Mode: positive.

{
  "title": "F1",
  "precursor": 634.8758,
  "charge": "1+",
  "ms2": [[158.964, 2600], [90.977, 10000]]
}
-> Likely salt cluster ion: C9H9O18Na10+. Confidence 0.89. Retention time: 50 s. Energy setting: 55.

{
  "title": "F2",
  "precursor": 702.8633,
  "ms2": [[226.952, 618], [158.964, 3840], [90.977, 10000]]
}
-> Likely salt cluster ion: C10H10O20Na11+. Confidence 0.90. Retention time: 49 s. Energy setting: 55.

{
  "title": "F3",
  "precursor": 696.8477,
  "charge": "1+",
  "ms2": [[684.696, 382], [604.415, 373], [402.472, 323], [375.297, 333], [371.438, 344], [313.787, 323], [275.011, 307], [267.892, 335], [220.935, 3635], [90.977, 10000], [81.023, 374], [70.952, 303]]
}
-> Likely inorganic or metal-containing ion. Confidence 0.65. Retention time: 50 s. Energy setting: 55.

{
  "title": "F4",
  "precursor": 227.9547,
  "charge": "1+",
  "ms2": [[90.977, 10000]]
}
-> Likely inorganic or metal-containing ion. Confidence 0.80. Retention time: 50 s. Energy setting: 55.

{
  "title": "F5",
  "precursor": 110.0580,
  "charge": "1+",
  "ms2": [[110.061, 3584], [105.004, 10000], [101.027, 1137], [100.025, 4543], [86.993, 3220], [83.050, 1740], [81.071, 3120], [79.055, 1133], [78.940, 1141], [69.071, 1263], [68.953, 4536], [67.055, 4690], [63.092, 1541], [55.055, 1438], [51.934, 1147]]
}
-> Best ion formula, uncertain: C6H8NO+. Much of the strong signal is not assigned to this ion. Retention time: 48 s. Energy setting: 55.

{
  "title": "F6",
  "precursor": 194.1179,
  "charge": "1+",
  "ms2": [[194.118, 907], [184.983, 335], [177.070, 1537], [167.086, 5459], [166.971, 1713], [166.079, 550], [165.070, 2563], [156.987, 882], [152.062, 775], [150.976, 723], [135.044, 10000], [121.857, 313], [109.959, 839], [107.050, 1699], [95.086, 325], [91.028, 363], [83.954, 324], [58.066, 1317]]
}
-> C11H16NO2+; most likely C11H15NO2 as [M+H]+. No structure assigned. Confidence 0.84. Retention time: 47 s. Energy setting: 55.
Annotated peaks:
  194.118 C11H16NO2+ precursor
  135.044 C8H7O2+ loss of C3H9N
  107.050 C7H7O+ loss of C4H9NO
  58.066 C3H8N+ loss of C8H8O2

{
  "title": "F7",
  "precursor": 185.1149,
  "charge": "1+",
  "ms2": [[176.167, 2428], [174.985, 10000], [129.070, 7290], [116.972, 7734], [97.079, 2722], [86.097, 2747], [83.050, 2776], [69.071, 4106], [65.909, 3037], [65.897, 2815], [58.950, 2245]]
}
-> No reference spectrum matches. No confident formula. Retention time: 48 s. Energy setting: 55.

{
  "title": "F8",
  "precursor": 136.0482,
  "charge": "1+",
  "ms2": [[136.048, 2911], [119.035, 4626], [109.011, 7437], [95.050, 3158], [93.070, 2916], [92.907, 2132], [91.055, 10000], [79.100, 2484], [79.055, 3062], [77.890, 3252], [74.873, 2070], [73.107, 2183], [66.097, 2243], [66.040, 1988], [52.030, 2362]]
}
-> The ion is C4H7N3NaO+. Another ion of the same compound would help confirm this. Retention time: 50 s. Energy setting: 55.

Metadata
Organism or sample type: Bacteroides thetaiotaomicron
Acquired on: Thermo Q-Exactive HF
Preparation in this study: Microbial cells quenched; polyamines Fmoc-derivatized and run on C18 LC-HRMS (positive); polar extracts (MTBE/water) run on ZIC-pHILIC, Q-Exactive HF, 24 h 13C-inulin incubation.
Treatment: 13C-labelled inulin tracer
Time: 24 h
Method: Fmoc-derivatization-LC-HRMS
Strain: ATCC 29148
Material: microbial cells
Data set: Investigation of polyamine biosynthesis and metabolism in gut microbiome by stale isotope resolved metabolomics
